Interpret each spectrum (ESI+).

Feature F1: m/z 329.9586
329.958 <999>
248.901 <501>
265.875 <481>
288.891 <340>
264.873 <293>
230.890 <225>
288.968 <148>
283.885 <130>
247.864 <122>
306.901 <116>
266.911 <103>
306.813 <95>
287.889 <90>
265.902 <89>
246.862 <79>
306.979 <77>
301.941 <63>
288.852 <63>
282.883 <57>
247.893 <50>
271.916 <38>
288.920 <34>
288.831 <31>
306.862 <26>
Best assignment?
Likely inorganic or metal-containing ion. Collision energy 10.

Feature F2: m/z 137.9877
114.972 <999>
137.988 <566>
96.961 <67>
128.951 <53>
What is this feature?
Likely inorganic or metal-containing ion. Collision energy 10.

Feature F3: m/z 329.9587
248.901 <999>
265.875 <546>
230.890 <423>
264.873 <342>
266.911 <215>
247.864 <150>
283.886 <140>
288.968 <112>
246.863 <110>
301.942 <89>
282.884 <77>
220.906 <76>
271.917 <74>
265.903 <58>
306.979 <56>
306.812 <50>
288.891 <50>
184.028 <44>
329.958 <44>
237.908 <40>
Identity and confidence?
Likely inorganic or metal-containing ion. Collision energy 20.

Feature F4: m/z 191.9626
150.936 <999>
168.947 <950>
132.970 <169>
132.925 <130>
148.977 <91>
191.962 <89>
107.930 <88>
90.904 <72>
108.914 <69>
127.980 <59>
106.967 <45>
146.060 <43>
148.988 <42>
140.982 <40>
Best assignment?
Probably not a sample metabolite as such: iron adduct ion, FeC3H7N3OCl+. Collision energy 25.

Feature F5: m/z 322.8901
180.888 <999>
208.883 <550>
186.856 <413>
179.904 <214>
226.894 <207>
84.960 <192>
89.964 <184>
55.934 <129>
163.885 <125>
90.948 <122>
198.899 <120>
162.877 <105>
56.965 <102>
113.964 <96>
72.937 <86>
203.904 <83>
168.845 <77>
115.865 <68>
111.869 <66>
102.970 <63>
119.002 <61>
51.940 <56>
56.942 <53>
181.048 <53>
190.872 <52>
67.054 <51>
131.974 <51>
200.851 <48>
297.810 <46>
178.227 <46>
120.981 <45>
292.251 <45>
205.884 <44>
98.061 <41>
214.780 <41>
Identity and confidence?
Likely inorganic or metal-containing ion. Collision energy 60.

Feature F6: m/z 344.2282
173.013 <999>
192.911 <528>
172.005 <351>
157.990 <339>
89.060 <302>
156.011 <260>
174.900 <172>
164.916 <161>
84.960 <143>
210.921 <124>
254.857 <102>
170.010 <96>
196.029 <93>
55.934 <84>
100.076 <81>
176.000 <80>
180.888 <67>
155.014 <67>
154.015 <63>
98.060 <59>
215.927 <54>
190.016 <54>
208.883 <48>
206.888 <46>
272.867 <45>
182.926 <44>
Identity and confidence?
Tentative composition C14H34NO8+. This scan alone may not settle the call. Some main peaks are unassigned, so the spectrum may be mixed. Collision energy 60.

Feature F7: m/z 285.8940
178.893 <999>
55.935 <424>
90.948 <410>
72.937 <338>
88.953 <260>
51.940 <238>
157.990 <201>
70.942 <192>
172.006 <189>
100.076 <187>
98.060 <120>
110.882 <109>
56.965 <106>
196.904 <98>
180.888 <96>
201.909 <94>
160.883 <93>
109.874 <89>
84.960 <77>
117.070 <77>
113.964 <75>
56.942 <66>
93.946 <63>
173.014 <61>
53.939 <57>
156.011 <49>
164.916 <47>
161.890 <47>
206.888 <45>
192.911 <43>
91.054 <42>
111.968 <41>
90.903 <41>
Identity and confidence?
Likely inorganic or metal-containing ion. Collision energy 80.

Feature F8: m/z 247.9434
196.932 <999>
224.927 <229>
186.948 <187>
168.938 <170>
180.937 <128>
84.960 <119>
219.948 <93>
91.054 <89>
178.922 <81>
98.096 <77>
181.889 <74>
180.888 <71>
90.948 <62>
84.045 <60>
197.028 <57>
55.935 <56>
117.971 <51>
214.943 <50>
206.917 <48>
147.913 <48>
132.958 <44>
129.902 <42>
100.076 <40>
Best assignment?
Likely inorganic or metal-containing ion. Collision energy 50.

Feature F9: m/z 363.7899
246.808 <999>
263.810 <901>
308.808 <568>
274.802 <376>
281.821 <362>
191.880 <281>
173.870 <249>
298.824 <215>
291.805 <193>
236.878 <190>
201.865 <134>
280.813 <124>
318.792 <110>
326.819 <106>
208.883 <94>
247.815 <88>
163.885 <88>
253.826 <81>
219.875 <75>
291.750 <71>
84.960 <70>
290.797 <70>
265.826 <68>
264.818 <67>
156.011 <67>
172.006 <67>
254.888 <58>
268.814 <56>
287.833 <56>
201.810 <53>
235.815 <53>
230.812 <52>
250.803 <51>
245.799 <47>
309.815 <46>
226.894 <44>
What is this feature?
Likely inorganic or metal-containing ion. Collision energy 50.

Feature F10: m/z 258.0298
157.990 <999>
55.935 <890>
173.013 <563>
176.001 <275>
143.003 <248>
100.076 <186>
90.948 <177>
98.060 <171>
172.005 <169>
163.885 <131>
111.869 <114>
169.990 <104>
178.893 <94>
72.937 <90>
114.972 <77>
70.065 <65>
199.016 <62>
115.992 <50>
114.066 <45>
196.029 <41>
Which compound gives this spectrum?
Probably not a sample metabolite as such: iron adduct ion, FeC8H14N2O4+. Collision energy 60.

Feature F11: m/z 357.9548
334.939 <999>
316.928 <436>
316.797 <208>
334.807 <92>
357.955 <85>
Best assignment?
Likely inorganic or metal-containing ion. Collision energy 10.

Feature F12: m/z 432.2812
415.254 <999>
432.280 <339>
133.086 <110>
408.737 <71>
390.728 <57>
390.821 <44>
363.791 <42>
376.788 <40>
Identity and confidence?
[M+NH4]+ of C18H38O10, probably Nonaethylene glycol, OCCOCCOCCOCCOCCOCCOCCOCCOCCO. Likely class: Organooxygen compounds. This scan alone may not settle the call. Collision energy 15.
Peak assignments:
133.086 C6H13O3+ from *CCOCCOCCO
415.254 C18H39O10+
432.280 C18H42NO10+ (precursor)
Structure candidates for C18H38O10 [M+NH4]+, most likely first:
Nonaethylene glycol, OCCOCCOCCOCCOCCOCCOCCOCCOCCO, p=0.82
other, p=0.18

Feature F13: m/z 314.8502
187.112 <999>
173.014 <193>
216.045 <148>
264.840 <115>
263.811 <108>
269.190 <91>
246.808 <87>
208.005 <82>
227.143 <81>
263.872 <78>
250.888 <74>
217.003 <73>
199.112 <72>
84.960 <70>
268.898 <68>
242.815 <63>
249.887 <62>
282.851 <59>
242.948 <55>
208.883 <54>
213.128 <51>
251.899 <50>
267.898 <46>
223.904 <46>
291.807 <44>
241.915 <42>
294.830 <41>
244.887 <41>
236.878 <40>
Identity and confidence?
Likely inorganic or metal-containing ion. Collision energy 30.

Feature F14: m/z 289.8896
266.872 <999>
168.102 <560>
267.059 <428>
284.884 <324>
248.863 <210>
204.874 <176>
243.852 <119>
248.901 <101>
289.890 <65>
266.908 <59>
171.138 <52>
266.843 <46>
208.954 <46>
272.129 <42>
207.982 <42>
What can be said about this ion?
Likely inorganic or metal-containing ion. Collision energy 15.

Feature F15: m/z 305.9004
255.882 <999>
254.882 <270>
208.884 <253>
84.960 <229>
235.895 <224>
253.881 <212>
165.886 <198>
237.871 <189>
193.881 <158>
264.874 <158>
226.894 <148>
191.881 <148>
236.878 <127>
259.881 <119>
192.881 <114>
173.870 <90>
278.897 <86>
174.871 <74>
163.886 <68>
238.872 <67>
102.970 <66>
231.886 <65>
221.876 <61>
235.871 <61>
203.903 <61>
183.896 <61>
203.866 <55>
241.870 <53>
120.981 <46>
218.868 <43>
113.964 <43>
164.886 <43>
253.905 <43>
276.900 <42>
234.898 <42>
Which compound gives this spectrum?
Likely inorganic or metal-containing ion. Collision energy 30.

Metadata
Species named by the depositors: Homo sapiens
Data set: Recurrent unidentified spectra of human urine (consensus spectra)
